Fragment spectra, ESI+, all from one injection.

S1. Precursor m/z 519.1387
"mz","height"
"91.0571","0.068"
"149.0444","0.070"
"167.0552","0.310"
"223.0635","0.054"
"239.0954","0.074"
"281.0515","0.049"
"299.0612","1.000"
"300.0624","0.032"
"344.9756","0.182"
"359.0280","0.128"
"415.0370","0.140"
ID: Likely siloxane background ion. (p = 0.95). Eluted at 0.0 min.

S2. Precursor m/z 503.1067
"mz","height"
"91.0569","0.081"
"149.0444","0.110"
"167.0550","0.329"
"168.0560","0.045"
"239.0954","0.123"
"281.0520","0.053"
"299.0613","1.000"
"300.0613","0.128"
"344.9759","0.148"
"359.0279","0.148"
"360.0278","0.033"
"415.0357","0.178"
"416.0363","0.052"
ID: Likely siloxane background ion. (p = 0.95). Eluted at 0.0 min.

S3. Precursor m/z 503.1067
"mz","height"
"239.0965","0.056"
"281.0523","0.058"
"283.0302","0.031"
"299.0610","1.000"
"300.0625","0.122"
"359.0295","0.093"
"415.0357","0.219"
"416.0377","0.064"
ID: Likely siloxane background ion. (p = 0.95). Eluted at 0.1 min.

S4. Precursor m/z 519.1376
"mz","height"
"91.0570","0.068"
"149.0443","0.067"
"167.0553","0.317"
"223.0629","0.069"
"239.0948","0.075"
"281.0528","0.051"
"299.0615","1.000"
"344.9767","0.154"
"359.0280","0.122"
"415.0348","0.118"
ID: Likely siloxane background ion. (p = 0.95). Eluted at 0.1 min.

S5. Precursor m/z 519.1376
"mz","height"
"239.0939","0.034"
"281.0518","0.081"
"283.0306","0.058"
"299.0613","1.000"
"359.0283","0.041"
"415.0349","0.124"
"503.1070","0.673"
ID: Likely siloxane background ion. (p = 0.95). Eluted at 0.2 min.

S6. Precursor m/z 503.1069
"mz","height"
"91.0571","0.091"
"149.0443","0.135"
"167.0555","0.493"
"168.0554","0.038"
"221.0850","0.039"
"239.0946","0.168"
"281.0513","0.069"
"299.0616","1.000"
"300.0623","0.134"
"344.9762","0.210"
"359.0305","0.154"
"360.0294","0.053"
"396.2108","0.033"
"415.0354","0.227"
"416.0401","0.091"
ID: Likely siloxane background ion. (p = 0.95). Eluted at 0.2 min.

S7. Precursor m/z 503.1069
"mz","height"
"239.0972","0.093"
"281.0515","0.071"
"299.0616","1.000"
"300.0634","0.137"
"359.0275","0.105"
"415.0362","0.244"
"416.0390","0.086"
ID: Likely siloxane background ion. (p = 0.95). Eluted at 0.2 min.

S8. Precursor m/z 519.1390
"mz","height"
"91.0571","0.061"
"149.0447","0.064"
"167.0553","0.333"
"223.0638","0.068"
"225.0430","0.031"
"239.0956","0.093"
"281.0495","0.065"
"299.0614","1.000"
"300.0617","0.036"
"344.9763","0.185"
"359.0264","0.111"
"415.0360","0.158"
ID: Likely siloxane background ion. (p = 0.95). Eluted at 0.3 min.

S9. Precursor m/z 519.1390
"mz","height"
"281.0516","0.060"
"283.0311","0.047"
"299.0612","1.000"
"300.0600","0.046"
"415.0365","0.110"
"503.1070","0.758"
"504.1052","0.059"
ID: Likely siloxane background ion. (p = 0.95). Eluted at 0.3 min.

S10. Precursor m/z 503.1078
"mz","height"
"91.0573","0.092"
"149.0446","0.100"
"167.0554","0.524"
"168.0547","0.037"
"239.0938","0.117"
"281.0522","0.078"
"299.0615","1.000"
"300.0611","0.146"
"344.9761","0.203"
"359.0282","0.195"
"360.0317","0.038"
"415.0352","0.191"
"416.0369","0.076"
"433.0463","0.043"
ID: Likely siloxane background ion. (p = 0.95). Eluted at 0.3 min.

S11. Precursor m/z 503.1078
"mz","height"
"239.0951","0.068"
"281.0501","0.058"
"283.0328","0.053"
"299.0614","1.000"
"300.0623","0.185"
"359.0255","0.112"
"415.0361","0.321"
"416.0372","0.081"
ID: Likely siloxane background ion. (p = 0.95). Eluted at 0.3 min.

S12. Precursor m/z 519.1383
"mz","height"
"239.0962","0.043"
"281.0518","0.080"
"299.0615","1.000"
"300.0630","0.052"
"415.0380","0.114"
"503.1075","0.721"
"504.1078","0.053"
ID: Likely siloxane background ion. (p = 0.95). Eluted at 0.4 min.

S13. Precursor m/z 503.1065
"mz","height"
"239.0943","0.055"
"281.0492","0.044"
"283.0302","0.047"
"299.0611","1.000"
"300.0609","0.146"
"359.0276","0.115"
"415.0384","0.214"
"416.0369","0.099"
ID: Likely siloxane background ion. (p = 0.95). Eluted at 0.5 min.

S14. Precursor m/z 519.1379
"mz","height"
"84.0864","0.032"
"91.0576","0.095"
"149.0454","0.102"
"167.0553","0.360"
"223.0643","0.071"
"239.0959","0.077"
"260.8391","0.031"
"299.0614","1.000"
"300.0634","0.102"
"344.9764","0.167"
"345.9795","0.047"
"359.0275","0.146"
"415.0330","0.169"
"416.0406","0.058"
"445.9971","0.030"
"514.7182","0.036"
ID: Likely siloxane background ion. (p = 0.95). Eluted at 0.5 min.

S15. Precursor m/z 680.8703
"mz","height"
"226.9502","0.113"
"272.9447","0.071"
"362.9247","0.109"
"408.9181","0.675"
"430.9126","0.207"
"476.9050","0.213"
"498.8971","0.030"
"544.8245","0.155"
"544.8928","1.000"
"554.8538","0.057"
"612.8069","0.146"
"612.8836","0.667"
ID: Likely inorganic or metal-containing ion. (p = 0.80). Eluted at 0.7 min.

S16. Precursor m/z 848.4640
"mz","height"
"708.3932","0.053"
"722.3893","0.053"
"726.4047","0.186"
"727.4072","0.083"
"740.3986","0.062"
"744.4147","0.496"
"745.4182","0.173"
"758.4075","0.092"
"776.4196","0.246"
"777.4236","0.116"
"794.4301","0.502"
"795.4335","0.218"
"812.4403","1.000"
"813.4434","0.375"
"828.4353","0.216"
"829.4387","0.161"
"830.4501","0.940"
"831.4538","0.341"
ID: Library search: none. No formula scored well. Mass differences fit H2O to 830.4501, 2 H2O to 812.4403, 3 H2O to 794.4301. Eluted at 0.8 min.

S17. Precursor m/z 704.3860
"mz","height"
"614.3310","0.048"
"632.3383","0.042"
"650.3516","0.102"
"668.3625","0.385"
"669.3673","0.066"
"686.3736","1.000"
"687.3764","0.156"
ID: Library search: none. Ranked ion formulas (unconfirmed): C34H58NO14+ (82% of fragment height). The first would be C34H57NO14 as [M+H]+. Under C34H58NO14+: assigned ions: 686.3736 C34H56NO13+, 668.3625 C34H54NO12+, 650.3516 C34H52NO11+, 614.3310 C34H48NO9+. Mass differences fit H2O to 686.3736, 2 H2O to 668.3625, 3 H2O to 650.3516. Eluted at 0.8 min.

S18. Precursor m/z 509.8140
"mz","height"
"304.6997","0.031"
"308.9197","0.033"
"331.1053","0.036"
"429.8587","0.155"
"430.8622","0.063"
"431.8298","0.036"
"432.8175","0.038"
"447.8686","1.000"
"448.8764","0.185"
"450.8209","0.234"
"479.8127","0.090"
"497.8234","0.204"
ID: Likely inorganic or metal-containing ion. (p = 0.65). Eluted at 1.0 min.

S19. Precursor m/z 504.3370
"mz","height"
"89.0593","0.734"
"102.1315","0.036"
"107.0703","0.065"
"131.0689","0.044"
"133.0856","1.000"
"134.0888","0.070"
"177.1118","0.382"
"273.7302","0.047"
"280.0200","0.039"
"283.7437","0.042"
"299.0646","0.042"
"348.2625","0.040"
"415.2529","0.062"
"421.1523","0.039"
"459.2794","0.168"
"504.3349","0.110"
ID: [M+NH4]+ of C22H46O11; best candidate, uncertain: CCOCCOCCOCCOCCOCCOCCOCCOCCOCCOCCO. (p = 0.62). Eluted at 3.3 min.
Candidates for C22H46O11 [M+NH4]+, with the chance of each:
- CCOCCOCCOCCOCCOCCOCCOCCOCCOCCOCCO (62%)
- OCCOCCOCCOCCOCCCCOCCOCCOCCOCCOCCO (3%)
- other (35%)
Peak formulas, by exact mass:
- m/z 504.3349 precursor
- m/z 459.2794 C20H43O11+ loss of C2H7N
- m/z 415.2529 C18H39O10+ loss of C4H11NO
- m/z 177.1118 C8H17O4+
- m/z 107.0703 C4H11O3+
- m/z 89.0593 C4H9O2+

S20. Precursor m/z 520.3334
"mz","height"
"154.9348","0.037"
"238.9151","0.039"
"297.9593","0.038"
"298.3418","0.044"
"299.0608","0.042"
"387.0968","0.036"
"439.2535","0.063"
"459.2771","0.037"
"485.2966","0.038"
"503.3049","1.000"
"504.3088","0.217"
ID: [M+NH4]+ of C22H46O12, probably undecaethylene glycol, OCCOCCOCCOCCOCCOCCOCCOCCOCCOCCOCCO. Class: Organooxygen compounds. A better scan would help confirm this. (p = 0.89). Eluted at 3.4 min.
Candidates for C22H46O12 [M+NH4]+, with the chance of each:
- undecaethylene glycol, OCCOCCOCCOCCOCCOCCOCCOCCOCCOCCOCCO (89%)
- other (11%)
Peak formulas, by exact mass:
- m/z 503.3049 C22H47O12+ loss of NH3
- m/z 439.2535 C20H39O10+ loss of C2H11NO2

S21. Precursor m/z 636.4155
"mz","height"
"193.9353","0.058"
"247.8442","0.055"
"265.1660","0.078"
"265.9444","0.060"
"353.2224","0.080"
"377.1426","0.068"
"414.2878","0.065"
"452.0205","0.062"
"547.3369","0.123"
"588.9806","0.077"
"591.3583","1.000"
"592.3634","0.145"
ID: Likely formula C28H58O14 ([M+NH4]+, ion C28H62NO14+). A better scan would help confirm this. (p = 0.87). Eluted at 3.8 min.
Candidates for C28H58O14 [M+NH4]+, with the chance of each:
- CCOCCOCCOCCOCCOCCOCCOCCOCCOCCOCCOCCOCCOCCO (16%)
- OCCOCCOCCOCCOCCOCCOCCCCOCCOCCOCCOCCOCCOCCO (in silico) (11%)
- other (73%)
Peak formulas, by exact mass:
- m/z 591.3583 C26H55O14+ loss of C2H7N

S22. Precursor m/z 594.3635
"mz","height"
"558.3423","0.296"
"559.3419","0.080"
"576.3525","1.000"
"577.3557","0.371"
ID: Ion formula probably C32H52NO9+. (p = 0.60). Eluted at 5.3 min.
Candidates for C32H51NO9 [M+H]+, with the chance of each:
- CCC(C)C(=O)OC1C(O)C2C(CN3CC(C)CCC3C2(C)O)C2CC34OC5(O)C(O)CCC3(C)C5CC(O)C4C21O (8%)
- CCC(C)C(=O)OC12C(O)C(O)C3C(CN4CC(C)CCC4C3(C)O)C1CC13OC4(O)C(O)CCC1(C)C4CC(O)C23 (5%)
- Protoveratridine, CCC(C)C(=O)OC1CCC2(C)C3CC(O)C4C5(O)C(O)C(O)C6C(CN7CC(C)CCC7C6(C)O)C5CC42OC13O (4%)
- CCC(C)C(=O)C12CC(O)C3C4(O)C(O)C(O)C5C(CN6CC(C)CCC6C5(C)O)C4CC34OC1(O)C(O)CCC42C (4%)
- other (79%)
Peak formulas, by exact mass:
- m/z 576.3525 C32H50NO8+ loss of H2O
- m/z 558.3423 C32H48NO7+ loss of 2 H2O

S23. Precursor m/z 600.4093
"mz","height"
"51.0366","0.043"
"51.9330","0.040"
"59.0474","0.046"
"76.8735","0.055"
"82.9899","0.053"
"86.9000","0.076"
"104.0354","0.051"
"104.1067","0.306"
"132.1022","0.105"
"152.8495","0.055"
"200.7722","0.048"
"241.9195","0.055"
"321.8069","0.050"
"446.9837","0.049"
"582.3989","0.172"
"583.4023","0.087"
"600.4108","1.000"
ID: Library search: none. No formula scored well. Mass differences fit H2O to 582.3989. Low-mass fragments fit 132.1022 C6H14NO2+, 104.1067 C5H14NO+. Eluted at 6.3 min.

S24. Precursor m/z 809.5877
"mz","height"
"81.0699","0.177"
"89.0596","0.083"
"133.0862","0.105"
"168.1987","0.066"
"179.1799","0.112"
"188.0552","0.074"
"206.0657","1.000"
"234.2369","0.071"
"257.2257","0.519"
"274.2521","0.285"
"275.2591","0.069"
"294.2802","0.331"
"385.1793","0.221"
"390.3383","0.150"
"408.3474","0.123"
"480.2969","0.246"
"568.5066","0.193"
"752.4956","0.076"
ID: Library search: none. No formula scored well. Low-mass fragments fit 89.0596 C4H9O2+, 81.0699 C6H9+. Eluted at 8.6 min.

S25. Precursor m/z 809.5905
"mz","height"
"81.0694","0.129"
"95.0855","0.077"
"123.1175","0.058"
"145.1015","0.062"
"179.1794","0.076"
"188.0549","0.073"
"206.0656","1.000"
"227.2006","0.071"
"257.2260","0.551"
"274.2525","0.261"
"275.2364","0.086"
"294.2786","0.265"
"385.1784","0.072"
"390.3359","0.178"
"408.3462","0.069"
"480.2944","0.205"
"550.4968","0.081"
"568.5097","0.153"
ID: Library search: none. No formula scored well. Low-mass fragments fit 145.1015 C11H13+, 95.0855 C7H11+, 81.0694 C6H9+. Eluted at 8.8 min.

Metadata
Mass spectrometer: LTQ Orbitrap Elite
Run details: run type: standard; material: palytoxin standard; method: HCD 25 fragmentation
Project: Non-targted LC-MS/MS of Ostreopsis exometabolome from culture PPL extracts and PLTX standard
Tags: Ostreopsis, DOM, exometabolome
